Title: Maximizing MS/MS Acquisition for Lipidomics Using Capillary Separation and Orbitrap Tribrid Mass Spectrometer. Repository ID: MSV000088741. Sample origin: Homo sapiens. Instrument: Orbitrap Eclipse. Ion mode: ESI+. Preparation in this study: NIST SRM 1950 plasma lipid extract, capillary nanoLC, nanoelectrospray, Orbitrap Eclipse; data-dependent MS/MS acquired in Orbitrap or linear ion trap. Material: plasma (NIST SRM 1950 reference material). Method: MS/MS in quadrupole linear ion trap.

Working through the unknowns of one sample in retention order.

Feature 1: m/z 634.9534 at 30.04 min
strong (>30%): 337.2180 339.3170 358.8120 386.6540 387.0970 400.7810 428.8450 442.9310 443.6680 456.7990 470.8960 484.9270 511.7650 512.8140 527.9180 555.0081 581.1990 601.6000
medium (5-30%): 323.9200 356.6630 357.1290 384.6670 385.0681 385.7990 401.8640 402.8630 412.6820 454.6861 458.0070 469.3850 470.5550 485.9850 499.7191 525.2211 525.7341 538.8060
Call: Likely inorganic or metal-containing ion.

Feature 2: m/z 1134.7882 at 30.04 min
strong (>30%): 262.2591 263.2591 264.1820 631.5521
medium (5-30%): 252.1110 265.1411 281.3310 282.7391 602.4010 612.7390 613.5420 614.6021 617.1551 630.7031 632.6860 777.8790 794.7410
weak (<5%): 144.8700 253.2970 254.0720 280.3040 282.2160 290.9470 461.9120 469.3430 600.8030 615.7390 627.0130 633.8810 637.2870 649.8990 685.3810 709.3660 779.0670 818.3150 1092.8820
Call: Composition C60H112NO18+; not identified further. A better scan would help confirm this.

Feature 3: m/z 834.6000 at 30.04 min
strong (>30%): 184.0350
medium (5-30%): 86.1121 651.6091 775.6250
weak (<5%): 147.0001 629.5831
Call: Tentative composition C48H85NO8P+.

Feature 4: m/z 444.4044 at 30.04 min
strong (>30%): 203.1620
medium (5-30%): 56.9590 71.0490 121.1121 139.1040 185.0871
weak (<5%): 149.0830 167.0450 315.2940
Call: Tentative composition C26H54NO4+. A better scan would help confirm this. Some main peaks are unassigned, so the spectrum may be mixed.

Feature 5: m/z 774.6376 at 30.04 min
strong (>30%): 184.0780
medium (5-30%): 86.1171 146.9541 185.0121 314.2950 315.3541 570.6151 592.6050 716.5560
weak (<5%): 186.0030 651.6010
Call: Composition C44H89NO7P+; not identified further. Some main peaks are unassigned, so the spectrum may be mixed.

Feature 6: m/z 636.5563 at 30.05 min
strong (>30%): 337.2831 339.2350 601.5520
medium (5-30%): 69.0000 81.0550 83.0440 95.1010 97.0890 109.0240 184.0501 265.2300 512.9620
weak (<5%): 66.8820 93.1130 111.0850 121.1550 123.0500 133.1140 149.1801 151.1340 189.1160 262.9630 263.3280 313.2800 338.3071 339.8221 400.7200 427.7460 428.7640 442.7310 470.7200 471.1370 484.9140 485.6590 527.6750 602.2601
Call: Tentative composition C39H74NO5+. A better scan would help confirm this. Some main peaks are unassigned, so the spectrum may be mixed.

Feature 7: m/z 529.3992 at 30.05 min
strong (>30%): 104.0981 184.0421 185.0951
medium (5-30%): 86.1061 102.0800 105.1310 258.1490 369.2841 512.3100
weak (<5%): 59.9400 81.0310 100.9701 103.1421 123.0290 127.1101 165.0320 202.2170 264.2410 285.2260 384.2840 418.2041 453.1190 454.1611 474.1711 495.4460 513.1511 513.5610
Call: Tentative composition C32H53N2O4+. A better scan would help confirm this. Some main peaks are unassigned, so the spectrum may be mixed.

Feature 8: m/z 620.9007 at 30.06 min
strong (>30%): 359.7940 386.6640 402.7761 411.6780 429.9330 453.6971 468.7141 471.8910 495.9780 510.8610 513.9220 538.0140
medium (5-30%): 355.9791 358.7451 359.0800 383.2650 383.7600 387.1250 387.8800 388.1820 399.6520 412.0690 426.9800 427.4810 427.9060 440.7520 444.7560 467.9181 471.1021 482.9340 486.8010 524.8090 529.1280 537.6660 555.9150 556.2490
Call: Likely inorganic or metal-containing ion.

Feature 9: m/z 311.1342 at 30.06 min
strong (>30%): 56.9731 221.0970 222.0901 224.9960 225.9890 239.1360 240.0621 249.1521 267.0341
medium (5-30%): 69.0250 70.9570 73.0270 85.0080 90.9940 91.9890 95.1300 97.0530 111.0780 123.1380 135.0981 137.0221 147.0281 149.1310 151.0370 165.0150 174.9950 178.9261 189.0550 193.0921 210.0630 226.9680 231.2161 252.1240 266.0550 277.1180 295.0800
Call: Likely siloxane background ion. A better scan would help confirm this.

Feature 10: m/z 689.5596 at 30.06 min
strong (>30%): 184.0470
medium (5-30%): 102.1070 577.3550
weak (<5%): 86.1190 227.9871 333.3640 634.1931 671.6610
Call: Tentative composition C38H78N2O6P+.

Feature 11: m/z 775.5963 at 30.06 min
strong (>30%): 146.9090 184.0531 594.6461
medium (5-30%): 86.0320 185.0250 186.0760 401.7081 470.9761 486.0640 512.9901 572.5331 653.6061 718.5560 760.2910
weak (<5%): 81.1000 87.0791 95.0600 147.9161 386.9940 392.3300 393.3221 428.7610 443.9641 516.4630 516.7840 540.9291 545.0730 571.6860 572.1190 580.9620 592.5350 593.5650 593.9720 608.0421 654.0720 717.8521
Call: Tentative composition C42H84N2O8P+.

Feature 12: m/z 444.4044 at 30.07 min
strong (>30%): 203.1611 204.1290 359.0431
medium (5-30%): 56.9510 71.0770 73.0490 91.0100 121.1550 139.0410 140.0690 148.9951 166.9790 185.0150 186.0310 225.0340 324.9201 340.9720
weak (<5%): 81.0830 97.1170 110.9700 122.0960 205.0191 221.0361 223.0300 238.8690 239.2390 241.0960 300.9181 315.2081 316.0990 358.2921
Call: Tentative composition C26H54NO4+. Some main peaks are unassigned, so the spectrum may be mixed.

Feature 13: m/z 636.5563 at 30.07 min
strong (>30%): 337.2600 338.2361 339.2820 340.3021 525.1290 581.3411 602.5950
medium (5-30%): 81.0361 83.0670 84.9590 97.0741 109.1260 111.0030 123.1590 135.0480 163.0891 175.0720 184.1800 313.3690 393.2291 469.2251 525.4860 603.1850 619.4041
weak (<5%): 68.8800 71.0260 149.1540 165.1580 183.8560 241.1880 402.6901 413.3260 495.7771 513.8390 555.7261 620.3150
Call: Tentative composition C39H74NO5+. Some main peaks are unassigned, so the spectrum may be mixed.

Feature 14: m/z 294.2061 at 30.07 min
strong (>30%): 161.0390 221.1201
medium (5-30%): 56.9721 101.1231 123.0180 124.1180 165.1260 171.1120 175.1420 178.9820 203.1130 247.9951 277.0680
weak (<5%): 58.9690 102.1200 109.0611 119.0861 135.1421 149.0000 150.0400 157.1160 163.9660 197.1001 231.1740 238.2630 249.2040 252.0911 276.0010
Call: Tentative composition C17H28NO3+. Some main peaks are unassigned, so the spectrum may be mixed.

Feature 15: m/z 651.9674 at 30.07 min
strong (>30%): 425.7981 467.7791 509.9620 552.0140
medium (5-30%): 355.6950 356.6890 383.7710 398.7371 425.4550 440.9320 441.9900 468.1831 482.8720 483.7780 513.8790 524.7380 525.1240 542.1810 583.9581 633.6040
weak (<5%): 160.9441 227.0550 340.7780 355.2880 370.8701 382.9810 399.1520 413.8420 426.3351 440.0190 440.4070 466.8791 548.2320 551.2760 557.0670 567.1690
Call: Likely inorganic or metal-containing ion.
